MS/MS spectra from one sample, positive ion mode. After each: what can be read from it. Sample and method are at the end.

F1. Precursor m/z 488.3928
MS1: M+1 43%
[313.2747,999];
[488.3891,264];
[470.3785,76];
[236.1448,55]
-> Ranked ion formulas (unconfirmed): C27H54NO6+ 0.92. If right, neutral C27H53NO6, [M+H]+. Observed at 2.1 min.

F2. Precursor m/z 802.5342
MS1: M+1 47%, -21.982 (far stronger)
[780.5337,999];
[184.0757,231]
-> Best ion formula, uncertain: C46H77NO8P+. Some main peaks are unassigned, so the spectrum may be mixed. Observed at 2.1 min.

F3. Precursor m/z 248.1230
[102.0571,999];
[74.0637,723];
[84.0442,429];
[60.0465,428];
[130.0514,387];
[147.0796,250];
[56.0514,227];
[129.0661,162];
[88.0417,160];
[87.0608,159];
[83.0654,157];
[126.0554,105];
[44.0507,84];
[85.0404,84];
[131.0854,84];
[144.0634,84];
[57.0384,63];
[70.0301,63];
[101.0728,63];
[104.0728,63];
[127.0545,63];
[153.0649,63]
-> Ion C9H18N3O5+, likely [M+H]+ of C9H17N3O5; structure open. Observed at 2.1 min.
Peak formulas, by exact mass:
130.0514 C5H8NO3+
129.0661 C5H9N2O2+
126.0554 C6H8NO2+
104.0728 C4H10NO2+
102.0571 C4H8NO2+
101.0728 C4H9N2O+
85.0404 C3H5N2O+
84.0442 C4H6NO+
70.0301 C3H4NO+
56.0514 C3H6N+
44.0507 C2H6N+

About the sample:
Sample origin: Haliotis discus hannai
MS platform: ABI Sciex 5600 TripleTOF
Method: positive ion mode, HILIC
Material: hepatopancreas
Acclimation: 30 °C for 62 days
Treatment: 31 °C acute heat for 3 hours
This injection: heat exposure: group H exposure to 31°C for 3hours; chromatography: HILIC; Acquity UPLC BEH Amide (100 x 2.1mm, 1.7µm)
Data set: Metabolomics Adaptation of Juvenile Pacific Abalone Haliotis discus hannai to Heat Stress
